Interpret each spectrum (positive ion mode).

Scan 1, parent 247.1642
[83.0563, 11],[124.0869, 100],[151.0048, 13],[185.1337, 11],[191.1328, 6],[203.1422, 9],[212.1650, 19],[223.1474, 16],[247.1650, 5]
Best ion formula, uncertain: C12H19N6+. This scan alone may not settle the call. Retention 304 s.
Fragment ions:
- 124.0869: C6H10N3+
- 247.1650: precursor

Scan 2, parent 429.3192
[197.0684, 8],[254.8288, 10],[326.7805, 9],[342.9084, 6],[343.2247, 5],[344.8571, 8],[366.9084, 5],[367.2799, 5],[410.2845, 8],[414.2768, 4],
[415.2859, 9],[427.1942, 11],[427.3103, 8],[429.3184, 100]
Best ion formula, uncertain: C24H45O6+. This scan alone may not settle the call. Retention 295 s.

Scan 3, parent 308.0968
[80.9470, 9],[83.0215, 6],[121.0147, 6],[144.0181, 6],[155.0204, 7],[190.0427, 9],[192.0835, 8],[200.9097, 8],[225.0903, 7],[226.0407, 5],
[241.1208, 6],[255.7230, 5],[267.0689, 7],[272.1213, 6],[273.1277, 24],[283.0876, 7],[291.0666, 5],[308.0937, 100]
Best ion formula, uncertain: C18H15ClN3+. This scan alone may not settle the call. Retention 186 s.

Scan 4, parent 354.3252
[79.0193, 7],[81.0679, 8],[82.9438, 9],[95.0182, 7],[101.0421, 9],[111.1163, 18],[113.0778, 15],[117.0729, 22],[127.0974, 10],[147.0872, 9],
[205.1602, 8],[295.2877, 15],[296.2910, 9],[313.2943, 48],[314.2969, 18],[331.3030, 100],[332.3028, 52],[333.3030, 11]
Fragments with one fitting formula: 111.1163 C8H15+. Retention 318 s.

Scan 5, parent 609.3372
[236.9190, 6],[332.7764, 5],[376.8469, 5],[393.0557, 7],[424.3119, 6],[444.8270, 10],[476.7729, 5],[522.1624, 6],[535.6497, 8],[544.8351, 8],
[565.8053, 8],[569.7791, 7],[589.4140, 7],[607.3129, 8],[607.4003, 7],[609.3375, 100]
The ion is C34H50NaO8+. This ion alone may not settle the call. Retention 294 s.

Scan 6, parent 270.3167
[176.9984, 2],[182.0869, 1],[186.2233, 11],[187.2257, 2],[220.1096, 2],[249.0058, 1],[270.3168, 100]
The ion is C18H40N+. This scan alone may not settle the call. Retention 254 s.

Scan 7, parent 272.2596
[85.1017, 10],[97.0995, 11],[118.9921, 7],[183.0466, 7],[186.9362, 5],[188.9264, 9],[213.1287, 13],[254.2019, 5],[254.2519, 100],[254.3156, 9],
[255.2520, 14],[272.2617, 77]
Fragments with one fitting formula: 97.0995 C7H13+, 85.1017 C6H13+. Retention 226 s.

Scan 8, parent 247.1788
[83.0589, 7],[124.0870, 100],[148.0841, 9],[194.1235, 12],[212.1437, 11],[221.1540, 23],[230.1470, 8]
[M+H]+ of C15H22N2O, probably CC(=O)NCCCCNCC=Cc1ccccc1. Retention 307 s.
Chance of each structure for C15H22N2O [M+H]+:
- CC(=O)NCCCCNCC=Cc1ccccc1: 79%
- something else: 21%
Fragment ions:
- 83.0589: C4H7N2+
- 212.1437: C15H18N+

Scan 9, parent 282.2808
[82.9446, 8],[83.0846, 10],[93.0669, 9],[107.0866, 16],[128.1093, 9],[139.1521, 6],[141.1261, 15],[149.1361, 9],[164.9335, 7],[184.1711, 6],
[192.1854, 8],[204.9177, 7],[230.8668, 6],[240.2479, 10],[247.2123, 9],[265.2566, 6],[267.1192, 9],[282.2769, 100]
Best ion formula, uncertain: C18H36NO+. Retention 314 s.

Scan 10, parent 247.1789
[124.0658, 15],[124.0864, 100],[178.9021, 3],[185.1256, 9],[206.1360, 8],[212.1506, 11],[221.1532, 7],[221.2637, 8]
Formula candidates: C15H23N2O+ (33% of fragment height). Retention 285 s.

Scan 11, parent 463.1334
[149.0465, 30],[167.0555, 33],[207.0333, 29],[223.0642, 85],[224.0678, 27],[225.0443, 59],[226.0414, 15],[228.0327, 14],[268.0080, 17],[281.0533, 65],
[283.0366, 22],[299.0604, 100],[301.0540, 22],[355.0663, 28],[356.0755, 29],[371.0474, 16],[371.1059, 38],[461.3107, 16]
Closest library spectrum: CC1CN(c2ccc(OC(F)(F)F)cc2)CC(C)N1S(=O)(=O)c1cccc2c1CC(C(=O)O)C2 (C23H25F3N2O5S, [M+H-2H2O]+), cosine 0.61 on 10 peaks; too weak to name it. Retention 306 s.

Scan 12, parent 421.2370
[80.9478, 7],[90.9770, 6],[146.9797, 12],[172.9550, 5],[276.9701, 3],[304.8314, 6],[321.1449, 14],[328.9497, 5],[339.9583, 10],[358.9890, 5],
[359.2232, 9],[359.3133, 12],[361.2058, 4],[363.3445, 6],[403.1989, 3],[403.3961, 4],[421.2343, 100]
The ion is C18H39NaO7P+. This scan alone may not settle the call. Retention 277 s.

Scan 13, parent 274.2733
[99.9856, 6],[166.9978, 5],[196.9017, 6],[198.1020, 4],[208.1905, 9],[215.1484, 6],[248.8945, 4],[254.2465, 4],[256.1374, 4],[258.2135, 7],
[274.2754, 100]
Best ion formula, uncertain: C16H36NO2+. This scan alone may not settle the call. Retention 229 s.

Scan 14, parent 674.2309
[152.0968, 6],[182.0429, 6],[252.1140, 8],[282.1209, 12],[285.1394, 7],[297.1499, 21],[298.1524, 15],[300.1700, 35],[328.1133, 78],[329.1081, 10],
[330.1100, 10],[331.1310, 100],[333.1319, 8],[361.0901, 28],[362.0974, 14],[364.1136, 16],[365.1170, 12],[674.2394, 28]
Formula candidates: C29H40NO17+ (94% of fragment height). Retention 209 s.

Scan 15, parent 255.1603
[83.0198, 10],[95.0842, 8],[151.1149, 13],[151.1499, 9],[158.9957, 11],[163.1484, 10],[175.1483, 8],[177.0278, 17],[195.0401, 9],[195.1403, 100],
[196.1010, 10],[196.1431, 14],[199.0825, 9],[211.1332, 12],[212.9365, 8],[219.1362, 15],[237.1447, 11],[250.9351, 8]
The ion is C14H23O4+. This scan alone may not settle the call. Much of the strong signal is not assigned to this ion. Retention 220 s.

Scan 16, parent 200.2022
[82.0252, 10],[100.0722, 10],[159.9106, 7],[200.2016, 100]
Best ion formula, uncertain: C12H26NO+. This scan alone may not settle the call. Retention 258 s.

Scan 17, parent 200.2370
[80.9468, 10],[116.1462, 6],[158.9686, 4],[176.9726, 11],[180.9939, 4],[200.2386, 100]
Best ion formula, uncertain: C13H30N+. Retention 208 s.

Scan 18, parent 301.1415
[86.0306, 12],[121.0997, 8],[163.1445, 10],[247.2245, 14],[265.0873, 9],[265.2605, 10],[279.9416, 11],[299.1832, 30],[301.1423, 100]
Best ion formula, uncertain: C16H22NaO4+. This scan alone may not settle the call. Retention 283 s.

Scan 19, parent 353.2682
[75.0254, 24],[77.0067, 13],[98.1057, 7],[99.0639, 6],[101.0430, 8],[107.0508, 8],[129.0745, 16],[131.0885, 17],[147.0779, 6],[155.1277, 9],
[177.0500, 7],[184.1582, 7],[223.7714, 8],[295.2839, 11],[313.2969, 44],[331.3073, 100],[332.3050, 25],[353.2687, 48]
Best ion formula, uncertain: C19H38NaO4+. This ion alone may not settle the call. Much of the strong signal is not assigned to this ion. Retention 313 s.

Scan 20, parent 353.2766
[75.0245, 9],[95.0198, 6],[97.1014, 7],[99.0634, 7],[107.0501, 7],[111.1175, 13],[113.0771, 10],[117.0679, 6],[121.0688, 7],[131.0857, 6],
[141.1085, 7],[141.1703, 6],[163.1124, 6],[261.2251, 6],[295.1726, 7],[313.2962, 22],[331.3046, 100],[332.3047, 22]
Fragments with one fitting formula: 131.0857 C10H11+, 111.1175 C8H15+, 97.1014 C7H13+. Retention 302 s.

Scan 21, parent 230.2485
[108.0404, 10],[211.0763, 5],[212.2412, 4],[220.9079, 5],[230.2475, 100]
Best ion formula, uncertain: C14H32NO+. This scan alone may not settle the call. Retention 223 s.

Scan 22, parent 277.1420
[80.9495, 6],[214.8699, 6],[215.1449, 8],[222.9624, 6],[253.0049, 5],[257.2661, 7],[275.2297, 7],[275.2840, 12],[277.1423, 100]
Best ion formula, uncertain: C16H21O4+. This scan alone may not settle the call. Retention 220 s.

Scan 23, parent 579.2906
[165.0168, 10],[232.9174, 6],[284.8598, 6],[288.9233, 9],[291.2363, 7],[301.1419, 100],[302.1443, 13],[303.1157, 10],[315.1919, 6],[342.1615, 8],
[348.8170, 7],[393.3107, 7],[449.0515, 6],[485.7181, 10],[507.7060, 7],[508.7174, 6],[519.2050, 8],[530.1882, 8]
Best ion formula, uncertain: C32H44NaO8+. This scan alone may not settle the call. Retention 282 s.

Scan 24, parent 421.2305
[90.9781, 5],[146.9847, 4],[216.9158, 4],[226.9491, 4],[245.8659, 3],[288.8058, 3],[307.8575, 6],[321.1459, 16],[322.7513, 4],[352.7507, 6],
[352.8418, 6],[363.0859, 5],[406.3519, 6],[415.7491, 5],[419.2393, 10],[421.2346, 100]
Best ion formula, uncertain: C18H39NaO7P+. Retention 276 s.

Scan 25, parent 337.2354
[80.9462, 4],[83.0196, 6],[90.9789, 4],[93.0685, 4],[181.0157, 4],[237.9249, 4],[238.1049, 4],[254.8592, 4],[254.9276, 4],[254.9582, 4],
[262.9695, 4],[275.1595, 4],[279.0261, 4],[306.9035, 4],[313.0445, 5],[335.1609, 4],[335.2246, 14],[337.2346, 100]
Best ion formula, uncertain: C20H33O4+. This scan alone may not settle the call. Retention 246 s.

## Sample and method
Organism: Homo sapiens
Mass spectrometer: maXis
Sample: run type: standard
Study: DrugMetabolism
